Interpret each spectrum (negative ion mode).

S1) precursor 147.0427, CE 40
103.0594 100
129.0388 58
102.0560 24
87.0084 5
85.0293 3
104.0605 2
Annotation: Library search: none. Formula: undetermined. The spectrum may be mixed. Eluted at 552 s.

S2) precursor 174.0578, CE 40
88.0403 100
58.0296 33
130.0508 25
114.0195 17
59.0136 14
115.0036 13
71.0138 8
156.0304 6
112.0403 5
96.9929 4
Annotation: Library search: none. Formula: undetermined. The spectrum may be mixed. Eluted at 553 s.

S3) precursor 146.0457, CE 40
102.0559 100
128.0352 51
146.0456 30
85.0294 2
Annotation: [M-H]- of C5H9NO4; best candidate, uncertain: glutamic acid, NC(CCC(=O)O)C(=O)O. Class: Carboxylic acids and derivatives. (p = 0.64). Eluted at 558 s.
Peak assignments: m/z 102.0559 C4H8NO2- (loss of CO2); m/z 128.0352 C5H6NO3- (loss of H2O); m/z 146.0456 C5H8NO4- (precursor)
Candidates for C5H9NO4 [M-H]-, with the chance of each: 0.64 glutamic acid, NC(CCC(=O)O)C(=O)O; 0.36 other

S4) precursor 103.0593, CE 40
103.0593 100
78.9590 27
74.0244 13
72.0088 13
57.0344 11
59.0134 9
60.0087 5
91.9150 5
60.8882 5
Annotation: Best ion formula, uncertain: C4H8NO2-. What was isolated is the M+1 isotope of that ion. (p = 0.54). Eluted at 554 s.

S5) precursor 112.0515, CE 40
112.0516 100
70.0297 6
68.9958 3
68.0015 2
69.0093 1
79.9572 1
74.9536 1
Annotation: [M-H]- of C4H7N3O; best candidate, uncertain: Creatinine, CN1CC(=O)NC1=N. (p = 0.64). Eluted at 551 s.
Peak assignments: m/z 68.0015 C2N2O-•; m/z 69.0093 C2HN2O- (loss of C2H5N); m/z 70.0297 C3H4NO- (loss of CH2N2); m/z 112.0516 C4H6N3O- (precursor)
Candidates for C4H7N3O [M-H]-, with the chance of each: 0.64 Creatinine, CN1CC(=O)NC1=N; 0.36 other

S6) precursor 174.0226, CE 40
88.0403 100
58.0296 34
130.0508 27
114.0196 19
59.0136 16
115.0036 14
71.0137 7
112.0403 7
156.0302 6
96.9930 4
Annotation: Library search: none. Formula: undetermined. The spectrum may be mixed. Eluted at 552 s.

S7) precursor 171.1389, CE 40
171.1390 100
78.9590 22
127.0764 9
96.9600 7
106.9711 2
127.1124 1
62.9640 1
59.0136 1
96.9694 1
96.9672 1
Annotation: Best ion formula, uncertain: C10H19O2-. This scan alone may not settle the call. Eluted at 553 s.

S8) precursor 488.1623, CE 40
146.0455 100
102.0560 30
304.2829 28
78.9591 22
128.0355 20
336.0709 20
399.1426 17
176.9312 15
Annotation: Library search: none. Formula: undetermined. Eluted at 552 s.

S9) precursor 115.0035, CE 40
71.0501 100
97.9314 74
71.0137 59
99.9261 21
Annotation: Ion C4H3O4-, likely [M-H]- of C4H4O4; structure open. The spectrum may be mixed. Eluted at 552 s.

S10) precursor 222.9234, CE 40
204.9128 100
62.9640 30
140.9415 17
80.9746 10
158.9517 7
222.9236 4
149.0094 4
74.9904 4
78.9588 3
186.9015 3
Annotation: Likely inorganic or metal-containing ion. (p = 0.80). Eluted at 561 s.

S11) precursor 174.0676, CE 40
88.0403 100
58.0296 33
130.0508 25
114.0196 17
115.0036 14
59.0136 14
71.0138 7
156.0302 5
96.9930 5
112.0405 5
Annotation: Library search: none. Formula: undetermined. The spectrum may be mixed. Eluted at 557 s.

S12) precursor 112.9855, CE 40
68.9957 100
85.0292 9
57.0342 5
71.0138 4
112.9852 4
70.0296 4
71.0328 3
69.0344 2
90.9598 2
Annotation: [M-H]- of C2HF3O2, probably Trifluoroacetic acid, O=C(O)C(F)(F)F. Class: Carboxylic acids and derivatives. This scan alone may not settle the call. (p = 0.77). Eluted at 553 s.
Peak assignments: m/z 68.9957 CF3- (loss of CO2); m/z 112.9852 C2F3O2- (precursor)
Candidates for C2HF3O2 [M-H]-, with the chance of each: 0.77 Trifluoroacetic acid, O=C(O)C(F)(F)F; 0.23 other

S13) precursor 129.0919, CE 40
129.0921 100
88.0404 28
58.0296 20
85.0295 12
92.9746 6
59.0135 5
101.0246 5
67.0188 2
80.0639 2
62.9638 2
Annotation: Ion C7H13O2-, likely [M-H]- of C7H14O2; structure open. The spectrum may be mixed. Eluted at 552 s.

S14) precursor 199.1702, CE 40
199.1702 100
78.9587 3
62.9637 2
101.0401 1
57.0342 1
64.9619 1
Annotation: Best ion formula, uncertain: C12H23O2-. Eluted at 556 s.

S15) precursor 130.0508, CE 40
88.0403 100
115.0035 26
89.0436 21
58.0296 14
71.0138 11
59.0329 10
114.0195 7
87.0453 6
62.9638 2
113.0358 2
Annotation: The ion is C5H8NO3-. Class: Carboxylic acids and derivatives. This scan alone may not settle the call. (p = 0.98). Eluted at 554 s.
Peak assignments: m/z 58.0296 C2H4NO- (loss of C3H4O2); m/z 71.0138 C3H3O2- (loss of C2H5NO); m/z 87.0453 C4H7O2- (loss of HNCO); m/z 88.0403 C3H6NO2- (loss of C2H2O); m/z 114.0195 C4H4NO3- (loss of CH4)

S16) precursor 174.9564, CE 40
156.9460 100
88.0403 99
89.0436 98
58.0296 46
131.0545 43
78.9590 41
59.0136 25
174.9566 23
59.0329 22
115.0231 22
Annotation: The ion is CH5O6P2-. This scan alone may not settle the call. Much of the strong signal is not assigned to this ion. The spectrum may be mixed. Eluted at 553 s.

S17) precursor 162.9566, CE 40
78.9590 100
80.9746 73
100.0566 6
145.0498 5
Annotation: Likely inorganic or metal-containing ion. (p = 0.80). Eluted at 560 s.

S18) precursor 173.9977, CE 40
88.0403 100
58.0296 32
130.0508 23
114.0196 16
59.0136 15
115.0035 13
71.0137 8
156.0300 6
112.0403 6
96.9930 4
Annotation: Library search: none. Formula: undetermined. The spectrum may be mixed. Eluted at 557 s.

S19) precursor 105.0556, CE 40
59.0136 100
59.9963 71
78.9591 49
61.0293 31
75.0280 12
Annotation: [M-H]- of C4H10O3; a weak lead is Diethylene glycol, OCCOCCO or something close to it. Eluted at 555 s.

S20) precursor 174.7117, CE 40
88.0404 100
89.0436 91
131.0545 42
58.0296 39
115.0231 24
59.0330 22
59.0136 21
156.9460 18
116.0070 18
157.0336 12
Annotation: Likely multiply charged ion. Another ion of the same compound would help confirm this. (p = 0.90) The spectrum may be mixed. Eluted at 558 s.

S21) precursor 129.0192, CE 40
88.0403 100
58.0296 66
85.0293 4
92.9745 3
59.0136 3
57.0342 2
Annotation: The ion is C5H5O4-. This scan alone may not settle the call. Much of the strong signal is not assigned to this ion. The spectrum may be mixed. Eluted at 559 s.

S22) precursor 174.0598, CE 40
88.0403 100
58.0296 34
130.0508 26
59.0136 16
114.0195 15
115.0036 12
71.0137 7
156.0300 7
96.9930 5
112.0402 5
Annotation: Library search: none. Ranked ion formulas (unconfirmed): C7H12NO2S- 0.37. The spectrum may be mixed. Eluted at 552 s.

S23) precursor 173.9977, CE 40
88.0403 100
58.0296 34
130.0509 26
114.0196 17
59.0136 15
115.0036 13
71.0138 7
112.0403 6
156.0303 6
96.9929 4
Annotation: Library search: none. Formula: undetermined. The spectrum may be mixed. Eluted at 557 s.

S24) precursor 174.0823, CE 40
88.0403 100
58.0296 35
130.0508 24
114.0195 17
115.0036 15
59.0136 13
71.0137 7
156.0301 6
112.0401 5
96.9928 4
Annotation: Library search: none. Formula: undetermined. The spectrum may be mixed. Eluted at 556 s.

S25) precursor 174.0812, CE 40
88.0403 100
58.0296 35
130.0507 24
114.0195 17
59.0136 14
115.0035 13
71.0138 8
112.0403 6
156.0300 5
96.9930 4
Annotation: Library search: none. Formula: undetermined. The spectrum may be mixed. Eluted at 560 s.

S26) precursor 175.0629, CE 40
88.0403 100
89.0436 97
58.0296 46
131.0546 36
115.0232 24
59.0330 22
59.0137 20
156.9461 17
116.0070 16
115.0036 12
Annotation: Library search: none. Formula: undetermined. The spectrum may be mixed. Eluted at 558 s.

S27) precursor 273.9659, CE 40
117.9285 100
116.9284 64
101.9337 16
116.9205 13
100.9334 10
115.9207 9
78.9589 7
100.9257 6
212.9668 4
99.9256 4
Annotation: Likely inorganic or metal-containing ion. (p = 0.80). Eluted at 557 s.

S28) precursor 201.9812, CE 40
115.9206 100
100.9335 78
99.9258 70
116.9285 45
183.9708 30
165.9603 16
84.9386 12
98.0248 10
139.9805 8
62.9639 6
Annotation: Likely inorganic or metal-containing ion. (p = 0.80). Eluted at 552 s.

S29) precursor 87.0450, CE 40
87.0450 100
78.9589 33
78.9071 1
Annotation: Best ion formula, uncertain: C4H7O2-. This scan alone may not settle the call. Eluted at 555 s.

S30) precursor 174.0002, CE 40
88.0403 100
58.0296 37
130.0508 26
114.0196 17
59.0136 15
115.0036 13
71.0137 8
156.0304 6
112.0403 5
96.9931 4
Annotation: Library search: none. Formula: undetermined. The spectrum may be mixed. Eluted at 557 s.

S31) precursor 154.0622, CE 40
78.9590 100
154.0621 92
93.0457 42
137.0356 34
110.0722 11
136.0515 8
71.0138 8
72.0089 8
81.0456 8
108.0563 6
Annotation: The ion is C6H8N3O2-. The spectrum may be mixed. Eluted at 556 s.

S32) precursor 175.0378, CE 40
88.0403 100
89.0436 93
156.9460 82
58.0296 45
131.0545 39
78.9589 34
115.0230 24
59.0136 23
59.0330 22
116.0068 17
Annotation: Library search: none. Formula: undetermined. The spectrum may be mixed. Eluted at 553 s.

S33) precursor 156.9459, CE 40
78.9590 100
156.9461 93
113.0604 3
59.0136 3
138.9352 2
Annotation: Likely inorganic or metal-containing ion. (p = 0.80) The spectrum may be mixed. Eluted at 552 s.

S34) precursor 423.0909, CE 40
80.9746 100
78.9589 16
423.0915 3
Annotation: Likely inorganic or metal-containing ion. (p = 0.65). Eluted at 556 s.

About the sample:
Acquired on: Thermo Q Exactive HF-X Orbitrap
Method: data-dependent MS/MS, negative mode
Run type: pooled QC
Sample: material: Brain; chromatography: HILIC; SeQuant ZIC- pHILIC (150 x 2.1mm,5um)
Dataset: Balancing brain metabolic states during sickness and recovery sleep
Accession: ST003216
